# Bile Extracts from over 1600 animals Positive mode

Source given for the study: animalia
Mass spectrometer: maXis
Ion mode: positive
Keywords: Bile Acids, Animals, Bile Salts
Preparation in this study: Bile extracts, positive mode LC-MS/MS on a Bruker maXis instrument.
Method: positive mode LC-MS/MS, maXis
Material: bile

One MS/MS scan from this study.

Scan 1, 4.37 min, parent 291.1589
107.082,15
123.042,52 (C7H7O2+)
131.086,7 (C10H11+)
133.062,16
139.072,6
145.097,9
148.075,6
151.113,7 (C10H15O+)
158.108,6
159.079,15 (C11H11O+)
159.122,8
161.011,8
161.059,100 (C10H9O2+)
162.066,22
163.067,8
171.079,6 (C12H11O+)
173.061,44 (C11H9O2+)
173.099,7
174.068,7
175.068,11
175.116,9
185.095,6 (C13H13O+)
185.132,8 (C14H17+)
186.134,6
187.077,64 (C12H11O2+)
187.114,9
188.076,10
201.166,7
205.119,6
225.126,9 (C16H17O+ loss of CH6O3)
227.143,14 (C16H19O+ loss of CH2O2 + H2O)
233.116,8 (C14H17O3+ loss of C3H6O)
243.141,12
245.149,21
247.153,7
289.142,8
-> Likely formula C17H22O4 ([M+H]+, ion C17H23O4+). Confidence 0.76.
